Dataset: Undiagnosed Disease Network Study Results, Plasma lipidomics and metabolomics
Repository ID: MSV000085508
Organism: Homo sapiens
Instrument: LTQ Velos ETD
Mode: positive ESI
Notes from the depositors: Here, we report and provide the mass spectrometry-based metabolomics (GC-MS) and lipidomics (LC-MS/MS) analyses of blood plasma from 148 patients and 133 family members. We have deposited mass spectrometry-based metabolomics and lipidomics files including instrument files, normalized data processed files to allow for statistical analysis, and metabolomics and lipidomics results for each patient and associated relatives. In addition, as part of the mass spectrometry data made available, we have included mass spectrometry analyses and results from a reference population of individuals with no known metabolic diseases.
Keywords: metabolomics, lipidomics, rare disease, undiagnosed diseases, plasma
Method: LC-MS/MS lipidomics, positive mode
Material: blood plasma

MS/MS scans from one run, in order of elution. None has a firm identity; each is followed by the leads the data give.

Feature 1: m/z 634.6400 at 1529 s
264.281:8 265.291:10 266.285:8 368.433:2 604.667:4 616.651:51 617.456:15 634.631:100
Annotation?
Tentative composition C42H82NO2+. What was isolated is the M+2 isotope of that ion.

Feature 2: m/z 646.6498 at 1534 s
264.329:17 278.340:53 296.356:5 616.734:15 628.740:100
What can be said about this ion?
Likely inorganic or metal-containing ion. A better scan would help confirm this. Confidence 0.78.

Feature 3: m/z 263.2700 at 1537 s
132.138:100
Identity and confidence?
Tentative composition C14H35N2O2+. Confidence 0.74.
Peak assignments: 132.138 C7H18NO+

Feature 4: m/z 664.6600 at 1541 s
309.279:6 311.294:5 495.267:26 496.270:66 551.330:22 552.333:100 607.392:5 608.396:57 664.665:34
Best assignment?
Tentative composition C43H86NO3+. Some main peaks are unassigned, so the spectrum may be mixed.

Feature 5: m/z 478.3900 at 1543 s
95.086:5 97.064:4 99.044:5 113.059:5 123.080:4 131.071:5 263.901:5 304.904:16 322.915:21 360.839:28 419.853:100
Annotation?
Tentative composition C29H52NO4+. A better scan would help confirm this.

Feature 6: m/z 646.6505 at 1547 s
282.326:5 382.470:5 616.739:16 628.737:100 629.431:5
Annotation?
Tentative composition C43H84NO2+. Some main peaks are unassigned, so the spectrum may be mixed.

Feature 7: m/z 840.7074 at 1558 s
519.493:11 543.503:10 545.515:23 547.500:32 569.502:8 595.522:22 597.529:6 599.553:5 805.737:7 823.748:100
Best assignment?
Composition C53H94NO6+; not identified further. A better scan would help confirm this.

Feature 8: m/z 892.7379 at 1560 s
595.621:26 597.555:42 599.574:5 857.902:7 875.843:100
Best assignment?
Tentative composition C57H98NO6+. Some main peaks are unassigned, so the spectrum may be mixed.

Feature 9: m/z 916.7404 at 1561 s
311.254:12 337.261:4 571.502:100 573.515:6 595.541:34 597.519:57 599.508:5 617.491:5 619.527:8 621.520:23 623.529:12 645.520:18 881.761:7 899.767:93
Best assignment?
Tentative composition C59H98NO6+. Some main peaks are unassigned, so the spectrum may be mixed.

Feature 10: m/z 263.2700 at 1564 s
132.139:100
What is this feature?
Tentative composition C14H35N2O2+. Confidence 0.74.
Peak assignments: 132.139 C7H18NO+

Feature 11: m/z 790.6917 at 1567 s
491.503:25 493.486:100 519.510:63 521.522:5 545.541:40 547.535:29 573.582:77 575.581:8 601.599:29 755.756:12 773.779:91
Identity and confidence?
Tentative composition C49H92NO6+. A better scan would help confirm this.

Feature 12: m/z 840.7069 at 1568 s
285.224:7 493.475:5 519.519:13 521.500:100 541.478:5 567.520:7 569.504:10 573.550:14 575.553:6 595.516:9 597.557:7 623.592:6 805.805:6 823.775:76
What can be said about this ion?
Tentative composition C53H94NO6+.

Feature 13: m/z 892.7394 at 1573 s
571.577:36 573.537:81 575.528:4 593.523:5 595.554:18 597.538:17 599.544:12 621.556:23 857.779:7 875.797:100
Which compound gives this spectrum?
Tentative composition C57H98NO6+.

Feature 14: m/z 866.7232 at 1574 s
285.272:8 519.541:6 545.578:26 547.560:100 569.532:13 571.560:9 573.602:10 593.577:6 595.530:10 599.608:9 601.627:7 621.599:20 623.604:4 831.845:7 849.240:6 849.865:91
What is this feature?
Tentative composition C55H96NO6+. A better scan would help confirm this. Some main peaks are unassigned, so the spectrum may be mixed.

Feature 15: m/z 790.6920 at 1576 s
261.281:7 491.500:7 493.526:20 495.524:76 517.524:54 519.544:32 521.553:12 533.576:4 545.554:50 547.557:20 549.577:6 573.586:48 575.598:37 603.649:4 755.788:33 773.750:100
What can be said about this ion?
Tentative composition C49H92NO6+. A better scan would help confirm this.

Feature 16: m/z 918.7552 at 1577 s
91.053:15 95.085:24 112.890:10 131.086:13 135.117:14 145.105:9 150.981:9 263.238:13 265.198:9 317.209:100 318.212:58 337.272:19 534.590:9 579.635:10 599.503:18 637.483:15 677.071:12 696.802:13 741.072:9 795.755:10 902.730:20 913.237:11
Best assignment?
Composition C59H100NO6+; not identified further.

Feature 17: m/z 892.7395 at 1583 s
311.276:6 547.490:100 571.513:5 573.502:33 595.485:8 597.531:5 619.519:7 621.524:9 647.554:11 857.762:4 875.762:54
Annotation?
C57H98NO6+; most likely C57H94O6 as [M+NH4]+. No structure assigned. A better scan would help confirm this. Confidence 0.83.
Peak assignments: 547.490 C39H63O+; 573.502 C41H65O+; 621.524 C42H69O3+

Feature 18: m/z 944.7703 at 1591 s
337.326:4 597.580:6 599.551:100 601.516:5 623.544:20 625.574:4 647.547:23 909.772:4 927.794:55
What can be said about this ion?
Tentative composition C61H102NO6+. Confidence 0.81.
Peak assignments: 597.580 C38H77O4+; 647.547 C40H73NO5+•

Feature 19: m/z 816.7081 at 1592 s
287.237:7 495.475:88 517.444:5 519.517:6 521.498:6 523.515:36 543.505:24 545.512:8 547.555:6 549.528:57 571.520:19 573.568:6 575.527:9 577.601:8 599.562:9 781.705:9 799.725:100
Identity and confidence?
Tentative composition C51H94NO6+. A better scan would help confirm this. Confidence 0.79.
Peak assignments: 287.237 C20H31O+; 495.475 C32H63O3+; 545.512 C33H69O5+; 575.527 C34H71O6+; 599.562 C37H75O5+

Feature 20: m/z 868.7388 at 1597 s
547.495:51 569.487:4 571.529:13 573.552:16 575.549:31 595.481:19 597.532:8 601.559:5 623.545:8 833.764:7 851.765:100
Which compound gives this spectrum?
Tentative composition C55H98NO6+.

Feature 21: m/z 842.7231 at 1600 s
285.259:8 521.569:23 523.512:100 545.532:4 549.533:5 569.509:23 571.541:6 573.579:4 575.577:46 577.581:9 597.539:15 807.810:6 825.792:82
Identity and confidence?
Tentative composition C53H96NO6+. Confidence 0.83.
Peak assignments: 285.259 C21H33+; 521.569 C36H73O+; 523.512 C37H65N+•; 545.532 C37H69O2+; 575.577 C39H75O2+

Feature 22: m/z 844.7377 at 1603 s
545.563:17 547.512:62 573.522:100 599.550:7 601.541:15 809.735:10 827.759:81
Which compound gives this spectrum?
Composition C53H98NO6+; not identified further. A better scan would help confirm this.
